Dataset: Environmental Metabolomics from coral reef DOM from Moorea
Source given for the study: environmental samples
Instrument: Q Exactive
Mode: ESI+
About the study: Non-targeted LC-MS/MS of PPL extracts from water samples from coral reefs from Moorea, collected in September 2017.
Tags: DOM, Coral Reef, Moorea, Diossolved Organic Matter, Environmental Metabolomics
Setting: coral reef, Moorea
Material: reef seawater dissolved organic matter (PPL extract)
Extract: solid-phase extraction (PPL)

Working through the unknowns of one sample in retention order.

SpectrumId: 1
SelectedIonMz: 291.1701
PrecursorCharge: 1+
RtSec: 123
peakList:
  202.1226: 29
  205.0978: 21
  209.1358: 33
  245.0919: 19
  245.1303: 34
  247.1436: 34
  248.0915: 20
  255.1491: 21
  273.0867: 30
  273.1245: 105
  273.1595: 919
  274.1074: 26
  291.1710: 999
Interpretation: Unassigned.

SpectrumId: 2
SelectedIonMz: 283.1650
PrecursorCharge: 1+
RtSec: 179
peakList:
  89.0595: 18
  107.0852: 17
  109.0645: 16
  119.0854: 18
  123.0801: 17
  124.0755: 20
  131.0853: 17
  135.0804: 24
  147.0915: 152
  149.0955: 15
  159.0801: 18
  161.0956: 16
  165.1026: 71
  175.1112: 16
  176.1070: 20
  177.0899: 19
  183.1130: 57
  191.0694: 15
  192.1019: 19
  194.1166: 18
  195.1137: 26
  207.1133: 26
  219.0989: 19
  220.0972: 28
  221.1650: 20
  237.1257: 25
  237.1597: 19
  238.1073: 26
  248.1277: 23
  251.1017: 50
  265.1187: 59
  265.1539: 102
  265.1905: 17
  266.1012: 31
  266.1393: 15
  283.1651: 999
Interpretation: By mass alone: 165.1026 C9H13N2O+, 159.0801 C11H11O+, 147.0915 C9H11N2+, 135.0804 C9H11O+, 131.0853 C10H11+, 124.0755 C7H10NO+, 123.0801 C8H11O+, 119.0854 C9H11+, 109.0645 C7H9O+, 107.0852 C8H11+, 89.0595 C4H9O2+.

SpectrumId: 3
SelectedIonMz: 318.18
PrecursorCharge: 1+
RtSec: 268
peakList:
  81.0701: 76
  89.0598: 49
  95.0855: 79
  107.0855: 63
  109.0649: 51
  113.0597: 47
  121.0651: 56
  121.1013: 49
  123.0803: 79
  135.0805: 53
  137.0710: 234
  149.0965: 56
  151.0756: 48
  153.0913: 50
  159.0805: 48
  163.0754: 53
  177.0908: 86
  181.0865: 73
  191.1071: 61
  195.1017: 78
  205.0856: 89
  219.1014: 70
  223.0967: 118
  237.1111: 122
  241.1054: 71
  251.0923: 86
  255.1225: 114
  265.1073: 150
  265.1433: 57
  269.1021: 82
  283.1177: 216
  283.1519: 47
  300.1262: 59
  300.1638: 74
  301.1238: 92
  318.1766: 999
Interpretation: By mass alone: 153.0913 C9H13O2+, 151.0756 C9H11O2+, 149.0965 C10H13O+, 137.0710 C7H9N2O+, 135.0805 C9H11O+, 123.0803 C8H11O+, 121.1013 C9H13+, 121.0651 C8H9O+, 113.0597 C6H9O2+, 109.0649 C7H9O+, 107.0855 C8H11+, 95.0855 C7H11+, 89.0598 C4H9O2+, 81.0701 C6H9+. Commonly read as 89.0598 (polyethylene glycol unit), though other structures fit.

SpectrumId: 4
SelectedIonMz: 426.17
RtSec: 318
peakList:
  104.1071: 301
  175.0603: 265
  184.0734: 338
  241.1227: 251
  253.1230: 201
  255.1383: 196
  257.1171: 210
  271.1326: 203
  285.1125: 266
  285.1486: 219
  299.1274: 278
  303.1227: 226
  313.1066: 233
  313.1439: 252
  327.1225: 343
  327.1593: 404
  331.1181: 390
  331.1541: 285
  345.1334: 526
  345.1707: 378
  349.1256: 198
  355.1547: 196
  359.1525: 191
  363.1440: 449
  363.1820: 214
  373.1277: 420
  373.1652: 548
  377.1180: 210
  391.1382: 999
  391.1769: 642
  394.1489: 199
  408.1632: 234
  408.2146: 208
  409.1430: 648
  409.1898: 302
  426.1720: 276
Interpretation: By mass alone: 104.1071 C5H14NO+. Commonly read as 104.1071 (choline), though other structures fit.

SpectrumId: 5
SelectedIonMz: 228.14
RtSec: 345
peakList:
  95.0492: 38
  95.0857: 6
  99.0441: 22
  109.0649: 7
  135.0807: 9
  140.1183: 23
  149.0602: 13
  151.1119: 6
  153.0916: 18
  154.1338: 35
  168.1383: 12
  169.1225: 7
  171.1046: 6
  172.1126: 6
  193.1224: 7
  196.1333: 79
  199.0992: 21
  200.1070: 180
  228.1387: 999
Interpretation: By mass alone: 168.1383 C10H18NO+, 154.1338 C8H16N3+, 135.0807 C9H11O+, 95.0492 C6H7O+.

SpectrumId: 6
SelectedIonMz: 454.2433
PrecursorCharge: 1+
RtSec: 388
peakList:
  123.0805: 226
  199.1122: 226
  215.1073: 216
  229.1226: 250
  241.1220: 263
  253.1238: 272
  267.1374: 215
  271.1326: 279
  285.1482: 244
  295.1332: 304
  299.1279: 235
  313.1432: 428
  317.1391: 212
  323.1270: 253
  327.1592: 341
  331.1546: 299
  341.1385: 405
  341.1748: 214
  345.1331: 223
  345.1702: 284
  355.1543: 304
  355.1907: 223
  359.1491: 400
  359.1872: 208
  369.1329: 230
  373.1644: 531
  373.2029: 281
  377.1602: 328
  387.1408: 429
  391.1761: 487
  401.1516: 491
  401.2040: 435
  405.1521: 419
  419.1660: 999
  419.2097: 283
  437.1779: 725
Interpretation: By mass alone: 123.0805 C8H11O+.

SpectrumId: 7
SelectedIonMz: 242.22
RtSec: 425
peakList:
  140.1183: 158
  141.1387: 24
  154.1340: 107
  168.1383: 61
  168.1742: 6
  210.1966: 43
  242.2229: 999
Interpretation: Unknown.

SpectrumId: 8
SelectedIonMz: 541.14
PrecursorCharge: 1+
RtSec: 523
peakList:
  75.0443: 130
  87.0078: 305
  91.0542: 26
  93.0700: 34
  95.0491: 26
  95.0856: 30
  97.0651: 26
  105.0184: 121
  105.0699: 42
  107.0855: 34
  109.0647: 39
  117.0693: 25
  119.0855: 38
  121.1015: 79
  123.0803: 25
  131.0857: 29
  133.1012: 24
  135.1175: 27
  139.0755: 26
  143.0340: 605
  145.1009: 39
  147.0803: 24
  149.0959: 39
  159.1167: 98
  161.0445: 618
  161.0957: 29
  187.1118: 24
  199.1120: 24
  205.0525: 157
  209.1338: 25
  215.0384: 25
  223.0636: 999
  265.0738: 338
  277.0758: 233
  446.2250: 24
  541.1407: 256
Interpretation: By mass alone: 161.0445 C6H9O5+, 159.1167 C12H15+, 143.0340 C6H7O4+, 121.1015 C9H13+, 105.0184 C3H5O4+, 87.0078 C3H3O3+, 75.0443 C3H7O2+.

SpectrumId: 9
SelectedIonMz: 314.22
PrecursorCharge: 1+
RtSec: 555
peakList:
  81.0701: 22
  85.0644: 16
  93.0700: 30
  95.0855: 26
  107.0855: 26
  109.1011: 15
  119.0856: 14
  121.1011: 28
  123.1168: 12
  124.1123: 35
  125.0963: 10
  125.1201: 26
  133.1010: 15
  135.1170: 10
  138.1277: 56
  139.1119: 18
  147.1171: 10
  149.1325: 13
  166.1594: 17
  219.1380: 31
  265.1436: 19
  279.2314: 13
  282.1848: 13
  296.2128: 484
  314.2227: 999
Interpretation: By mass alone: 138.1277 C9H16N+, 124.1123 C8H14N+, 121.1011 C9H13+, 107.0855 C8H11+, 95.0855 C7H11+, 93.0700 C7H9+.

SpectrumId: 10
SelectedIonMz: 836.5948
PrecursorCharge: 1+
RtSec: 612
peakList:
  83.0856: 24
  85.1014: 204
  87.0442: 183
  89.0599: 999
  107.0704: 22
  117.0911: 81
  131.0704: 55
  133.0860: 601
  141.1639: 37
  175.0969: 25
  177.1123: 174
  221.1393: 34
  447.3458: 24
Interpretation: By mass alone: 133.0860 C6H13O3+, 131.0704 C6H11O3+, 117.0911 C6H13O2+, 89.0599 C4H9O2+, 87.0442 C4H7O2+, 85.1014 C6H13+. Commonly read as 133.0860 (polyethylene glycol unit), 89.0599 (polyethylene glycol unit), though other structures fit.

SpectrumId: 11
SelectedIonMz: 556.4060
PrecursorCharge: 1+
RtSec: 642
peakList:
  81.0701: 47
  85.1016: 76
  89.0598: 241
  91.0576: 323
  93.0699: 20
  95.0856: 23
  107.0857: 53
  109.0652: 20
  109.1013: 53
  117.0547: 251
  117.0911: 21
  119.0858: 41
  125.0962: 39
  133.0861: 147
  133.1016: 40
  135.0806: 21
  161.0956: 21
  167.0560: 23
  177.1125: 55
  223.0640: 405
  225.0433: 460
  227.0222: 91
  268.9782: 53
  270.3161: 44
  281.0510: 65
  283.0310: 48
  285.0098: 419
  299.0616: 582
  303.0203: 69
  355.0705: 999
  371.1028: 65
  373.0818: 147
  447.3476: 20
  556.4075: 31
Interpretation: By mass alone: 133.0861 C6H13O3+, 117.0547 C5H9O3+, 109.1013 C8H13+, 107.0857 C8H11+, 89.0598 C4H9O2+, 85.1016 C6H13+. Commonly read as 89.0598 (polyethylene glycol unit), though other structures fit.

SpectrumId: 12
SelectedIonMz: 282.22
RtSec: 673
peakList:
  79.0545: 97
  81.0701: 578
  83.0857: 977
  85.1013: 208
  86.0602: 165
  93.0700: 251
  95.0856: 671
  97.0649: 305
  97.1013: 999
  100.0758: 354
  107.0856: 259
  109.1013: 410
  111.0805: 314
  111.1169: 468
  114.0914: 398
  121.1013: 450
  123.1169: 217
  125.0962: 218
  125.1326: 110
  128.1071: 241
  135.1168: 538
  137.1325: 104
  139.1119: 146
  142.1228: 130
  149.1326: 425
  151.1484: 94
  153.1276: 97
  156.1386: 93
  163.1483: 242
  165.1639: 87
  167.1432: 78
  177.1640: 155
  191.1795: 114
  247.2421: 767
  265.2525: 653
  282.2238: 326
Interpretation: By mass alone: 165.1639 C12H21+, 163.1483 C12H19+, 151.1484 C11H19+, 149.1326 C11H17+, 137.1325 C10H17+, 135.1168 C10H15+, 125.1326 C9H17+, 123.1169 C9H15+, 121.1013 C9H13+, 111.1169 C8H15+, 109.1013 C8H13+, 107.0856 C8H11+, 97.1013 C7H13+, 95.0856 C7H11+, 93.0700 C7H9+, 85.1013 C6H13+, 83.0857 C6H11+, 81.0701 C6H9+, 79.0545 C6H7+.
